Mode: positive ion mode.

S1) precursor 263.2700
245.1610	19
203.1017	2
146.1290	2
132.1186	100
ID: Best ion formula, uncertain: C14H35N2O2+. A better scan would help confirm this. Much of the strong signal is not assigned to this ion. It comes off at 13.8 min.

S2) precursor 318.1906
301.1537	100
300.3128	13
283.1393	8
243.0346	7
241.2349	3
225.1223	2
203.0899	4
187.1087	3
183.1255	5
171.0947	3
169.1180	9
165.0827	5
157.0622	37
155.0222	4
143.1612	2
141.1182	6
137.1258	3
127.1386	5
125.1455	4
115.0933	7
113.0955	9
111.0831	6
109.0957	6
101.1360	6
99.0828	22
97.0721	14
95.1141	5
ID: Ion formula C15H28NO6+; adduct and structure open. A better scan would help confirm this. It comes off at 13.8 min.

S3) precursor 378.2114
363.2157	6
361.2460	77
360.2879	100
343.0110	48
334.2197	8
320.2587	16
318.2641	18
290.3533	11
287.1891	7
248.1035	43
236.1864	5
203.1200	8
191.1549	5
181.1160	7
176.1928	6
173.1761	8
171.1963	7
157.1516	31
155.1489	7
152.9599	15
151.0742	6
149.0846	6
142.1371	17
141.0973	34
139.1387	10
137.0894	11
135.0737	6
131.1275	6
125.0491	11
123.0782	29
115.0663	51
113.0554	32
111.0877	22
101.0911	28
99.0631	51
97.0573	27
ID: Best ion formula, uncertain: C17H32NO8+. A better scan would help confirm this. It comes off at 13.7 min.

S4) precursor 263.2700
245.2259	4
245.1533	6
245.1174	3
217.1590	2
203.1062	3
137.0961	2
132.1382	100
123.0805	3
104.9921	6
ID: Best ion formula, uncertain: C14H35N2O2+. Estimated probability 0.74. It comes off at 13.8 min.
Assigned peaks: 132.1382 C7H18NO+ (C7H17NO lost)

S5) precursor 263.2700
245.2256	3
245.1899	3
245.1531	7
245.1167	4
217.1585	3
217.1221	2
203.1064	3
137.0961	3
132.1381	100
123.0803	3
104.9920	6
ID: Best ion formula, uncertain: C14H35N2O2+. Estimated probability 0.74. It comes off at 13.7 min.
Assigned peaks: 132.1381 C7H18NO+ (C7H17NO lost)

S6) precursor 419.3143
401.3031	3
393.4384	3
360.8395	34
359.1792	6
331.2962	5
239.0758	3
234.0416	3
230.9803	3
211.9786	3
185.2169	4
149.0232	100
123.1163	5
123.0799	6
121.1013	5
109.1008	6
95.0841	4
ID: C26H43O4+; most likely C26H42O4 as [M+H]+. No structure assigned. Estimated probability 0.84. It comes off at 13.6 min.
Structure candidates for C26H42O4 [M+H]+, most likely first: Diisononyl phthalate, CC(C)CCCCCCOC(=O)c1ccccc1C(=O)OCCCCCCC(C)C: 30%; Octyl decyl phthalate, CCCCCCCCCCOC(=O)c1ccccc1C(=O)OCCCCCCCC: 4%; other: 66%
Assigned peaks: 149.0232 C8H5O3+; 123.1163 C9H15+; 123.0799 C8H11O+; 121.1013 C9H13+; 109.1008 C8H13+

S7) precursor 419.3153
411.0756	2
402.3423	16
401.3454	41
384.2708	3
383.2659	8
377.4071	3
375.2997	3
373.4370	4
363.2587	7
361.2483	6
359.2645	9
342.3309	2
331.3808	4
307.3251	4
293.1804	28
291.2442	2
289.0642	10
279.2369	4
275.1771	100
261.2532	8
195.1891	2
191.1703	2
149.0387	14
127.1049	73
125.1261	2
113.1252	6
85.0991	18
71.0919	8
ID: Best ion formula, uncertain: C26H43O4+. A better scan would help confirm this. Much of the strong signal is not assigned to this ion. It comes off at 13.8 min.

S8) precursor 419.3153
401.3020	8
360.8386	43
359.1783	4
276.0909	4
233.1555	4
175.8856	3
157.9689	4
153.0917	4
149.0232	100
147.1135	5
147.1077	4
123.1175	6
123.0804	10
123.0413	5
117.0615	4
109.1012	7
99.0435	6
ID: Ion formula C26H43O4+; adduct and structure open. Class: Benzene and substituted derivatives. A better scan would help confirm this. Estimated probability 0.96. It comes off at 13.8 min.
Assigned peaks: 401.3020 C26H41O3+ (H2O lost); 149.0232 C8H5O3+; 123.1175 C9H15+; 123.0804 C8H11O+; 109.1012 C8H13+; 99.0435 C5H7O2+

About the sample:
MS platform: LTQ Velos ETD
Sample: method: LC-MS/MS lipidomics, positive mode; run type: blank
Data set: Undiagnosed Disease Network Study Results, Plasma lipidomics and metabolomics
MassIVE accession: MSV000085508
